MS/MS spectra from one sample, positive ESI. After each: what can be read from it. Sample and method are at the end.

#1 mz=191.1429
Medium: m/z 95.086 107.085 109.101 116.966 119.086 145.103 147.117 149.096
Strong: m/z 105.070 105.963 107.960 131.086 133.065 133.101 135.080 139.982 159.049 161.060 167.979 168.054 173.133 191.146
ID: Neutral losses: H2O to 173.133. By mass alone: 173.133 C13H17+, 147.117 C11H15+, 133.101 C10H13+, 131.086 C10H11+, 119.086 C9H11+, 109.101 C8H13+, 107.085 C8H11+, 105.070 C8H9+, 95.086 C7H11+. No formula scored well. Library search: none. Observed at 148 s.

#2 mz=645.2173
Weak: m/z 81.034 85.028 97.028 109.029 123.044 137.060 140.047 153.055 155.070 [C8H11O3+] 167.070 169.049 185.081 199.060 [C9H11O5+] 303.122 313.091 325.091 [C15H17O8+] 343.101 447.346
Medium: m/z 151.039 [C8H7O3+] 182.053
Strong: m/z 181.050 [C9H9O4+]
ID: Best ion formula, uncertain: C32H37O14+. Confidence 0.76. Observed at 148 s.

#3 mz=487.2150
Weak: m/z 71.050 [C4H7O+] 85.029 [C4H5O2+] 95.086 [C7H11+] 97.029 [C5H5O2+] 97.066 [C6H9O+] 99.045 [C5H7O2+] 121.065 [C8H9O+] 123.045 [C7H7O2+] 127.040 137.061 151.041 151.077 167.072 189.094 191.071 [C11H11O3+] 193.089 219.104 265.089 335.094 336.103
Medium: m/z 181.050 [C9H9O4+]
Strong: m/z 487.215 [C21H36NaO11+ precursor]
ID: Ion C21H36NaO11+, likely [M+Na]+ of C21H36O11; structure open. A better scan would help confirm this. Confidence 0.91. Observed at 149 s.

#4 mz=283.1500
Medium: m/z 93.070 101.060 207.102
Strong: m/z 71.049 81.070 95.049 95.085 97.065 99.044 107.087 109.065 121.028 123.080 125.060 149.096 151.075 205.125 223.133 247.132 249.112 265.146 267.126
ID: By mass alone: 107.087 C8H11+, 95.085 C7H11+, 93.070 C7H9+, 81.070 C6H9+. No formula scored well. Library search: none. Observed at 149 s.

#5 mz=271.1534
Medium: m/z 67.055 [C5H7+] 95.085 [C7H11+] 109.065 [C7H9O+] 123.080 125.096 127.076 [C7H11O2+] 135.080 165.072
Strong: m/z 81.070 [C6H9+] 99.044 [C5H7O2+] 107.086 [C8H11+] 109.101 [C8H13+] 123.117 [C9H15+] 133.101 [C10H13+] 141.091 [C8H13O2+] 169.086 [C9H13O3+] 195.104 207.138 [C13H19O2+ (CH2O2 + H2O lost)] 235.133 [C14H19O3+ (2 H2O lost)] 237.112 [C13H17O4+ (CH6O lost)] 255.123 [C13H19O5+ (CH4 lost)] 271.152 [C14H23O5+ precursor]
ID: Ion C14H23O5+, likely [M+H]+ of C14H22O5; structure open. Confidence 0.84. Observed at 150 s.

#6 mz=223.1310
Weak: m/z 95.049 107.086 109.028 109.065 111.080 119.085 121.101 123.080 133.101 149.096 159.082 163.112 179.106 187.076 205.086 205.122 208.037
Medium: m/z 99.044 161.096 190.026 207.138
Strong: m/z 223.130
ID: Likely inorganic or metal-containing ion. A better scan would help confirm this. Confidence 0.78. Observed at 150 s.

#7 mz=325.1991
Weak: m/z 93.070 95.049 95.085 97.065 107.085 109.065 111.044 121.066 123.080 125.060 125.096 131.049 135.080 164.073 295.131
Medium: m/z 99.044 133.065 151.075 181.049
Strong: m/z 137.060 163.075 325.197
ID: By mass alone: 107.085 C8H11+, 95.085 C7H11+, 93.070 C7H9+. Ranked ion formulas (unconfirmed): C18H29O5+ (92% of fragment height). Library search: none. Observed at 151 s.

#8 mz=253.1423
Medium: m/z 95.050 [C6H7O+] 95.086 [C7H11+] 97.065 [C6H9O+] 99.045 [C5H7O2+] 107.087 [C8H11+] 109.065 [C7H9O+] 121.065 [C8H9O+] 123.082 125.060 [C7H9O2+] 127.075 [C7H11O2+] 135.082 149.098 154.088 175.112 [C12H15O+ (C2H6O3 lost)] 177.094 207.103 [C12H15O3+ (C2H6O lost)] 209.117 [C12H17O3+ (C2H4O lost)] 213.923 217.122 [C14H17O2+ (2 H2O lost)] 235.133 [C14H19O3+ (H2O lost)] 236.092
Strong: m/z 253.141 [C14H21O4+ precursor]
ID: Best ion formula, uncertain: C14H21O4+. Confidence 0.88. Observed at 151 s.

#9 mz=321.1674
Weak: m/z 59.050 [C3H7O+] 69.034 [C4H5O+] 81.070 [C6H9+] 95.049 [C6H7O+] 95.085 [C7H11+] 97.065 [C6H9O+] 99.044 [C5H7O2+] 107.086 [C8H11+] 109.065 [C7H9O+] 111.081 [C7H11O+] 119.087 [C9H11+] 121.065 [C8H9O+] 123.081 125.096 149.096 151.075 [C9H11O2+] 153.091 [C9H13O2+] 165.091 [C10H13O2+] 181.086 [C10H13O3+] 219.105 305.141
Strong: m/z 321.172 [C18H25O5+ precursor]
ID: Best ion formula, uncertain: C18H25O5+. This spectrum alone may not be enough to confirm it. Confidence 0.68. Observed at 151 s.

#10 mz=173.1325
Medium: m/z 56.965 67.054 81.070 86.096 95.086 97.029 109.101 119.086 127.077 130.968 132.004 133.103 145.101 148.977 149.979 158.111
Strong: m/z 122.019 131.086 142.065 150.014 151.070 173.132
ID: Neutral losses: C2H4 to 145.101, C3H6 to 131.086. By mass alone: 145.101 C11H13+, 131.086 C10H11+, 119.086 C9H11+, 95.086 C7H11+, 81.070 C6H9+, 67.054 C5H7+. No formula scored well. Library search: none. Observed at 151 s.

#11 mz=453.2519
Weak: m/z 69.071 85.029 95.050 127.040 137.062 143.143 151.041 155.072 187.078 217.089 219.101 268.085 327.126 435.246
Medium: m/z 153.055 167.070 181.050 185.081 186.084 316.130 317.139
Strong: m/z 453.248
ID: By mass alone: 85.029 C4H5O2+, 69.071 C5H9+. No formula scored well. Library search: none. Observed at 151 s.

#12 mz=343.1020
Weak: m/z 69.034 [C4H5O+] 81.034 [C5H5O+] 85.028 [C4H5O2+] 95.049 97.028 99.044 109.028 [C6H5O2+] 123.044 123.080 133.065 140.047 155.070 [C8H11O3+] 163.075 [C10H11O2+] 171.065 191.034 [C10H7O4+] 199.060 245.069 301.095 325.091 [C15H17O8+ (H2O lost)]
Medium: m/z 137.060 [C8H9O2+] 182.053
Strong: m/z 181.050 [C9H9O4+]
ID: [M+H-H2O]+ of C15H20O10; a weak lead is COc1cc(C(=O)OCC2OC(O)C(O)C(O)C2O)cc(OC)c1O or something close to it. Class: Tannins. Confidence 0.52. Observed at 152 s.
Ranked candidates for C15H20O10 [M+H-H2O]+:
COc1cc(C(=O)OCC2OC(O)C(O)C(O)C2O)cc(OC)c1O: 0.34
Benzoic acid + 1O, 2MeO, O-Hex, COc1cc(C(=O)OC2OC(CO)C(O)C(O)C2O)cc(OC)c1O: 0.05
something else: 0.61

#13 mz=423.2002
Weak: m/z 105.070 107.049 [C7H7O+] 131.049 [C9H7O+] 133.065 [C9H9O+] 137.060 145.065 151.075 161.060 [C10H9O2+] 164.079 175.075 179.070 181.086 [C10H13O3+] 187.075 194.089 201.091 219.101 233.117 423.195
Medium: m/z 163.075 [C10H11O2+] 168.073 193.086 [C11H13O3+]
Strong: m/z 167.070 [C9H11O3+]
ID: [M+H]+ of C22H30O8; best candidate, uncertain: 5,5'-Dimethoxysecoisolariciresinol, COc1cc(CC(CO)C(CO)Cc2cc(OC)c(O)c(OC)c2)cc(OC)c1O. Class: Dibenzylbutane lignans. Confidence 0.56. Observed at 153 s.
Ranked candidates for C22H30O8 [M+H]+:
5,5'-Dimethoxysecoisolariciresinol, COc1cc(CC(CO)C(CO)Cc2cc(OC)c(O)c(OC)c2)cc(OC)c1O: 0.56
COc1cc(CC(O)C(O)CC(O)CCc2cc(OC)c(O)c(OC)c2)ccc1O: 0.04
something else: 0.40

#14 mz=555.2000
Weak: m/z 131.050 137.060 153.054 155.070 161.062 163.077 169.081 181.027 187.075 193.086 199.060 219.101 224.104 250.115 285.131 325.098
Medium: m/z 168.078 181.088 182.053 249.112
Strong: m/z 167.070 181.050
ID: Ranked ion formulas (unconfirmed): C21H35N2O15+ (97% of fragment height). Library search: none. Observed at 153 s.

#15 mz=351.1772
Weak: m/z 93.070 [C7H9+] 95.049 [C6H7O+] 99.044 [C5H7O2+] 107.086 [C8H11+] 109.065 [C7H9O+] 123.080 125.059 [C7H9O2+] 125.096 133.101 [C10H13+] 135.081 137.096 [C9H13O+] 149.096 165.093 167.070 [C9H11O3+] 181.086 [C10H13O3+] 209.120 211.097 [C11H15O4+] 293.140 333.172 335.150 335.188
Strong: m/z 351.177 [C17H28NaO6+ precursor]
ID: Ion C17H28NaO6+, likely [M+Na]+ of C17H28O6; structure open. A better scan would help confirm this. Confidence 0.75. Observed at 154 s.

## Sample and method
Source: Homo sapiens
Instrument: Q Exactive
Preparation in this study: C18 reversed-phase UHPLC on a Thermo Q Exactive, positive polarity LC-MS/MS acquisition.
Material: feces
Method: C18 RP-UHPLC, positive mode, Q Exactive
Project: ONR HumanStudy
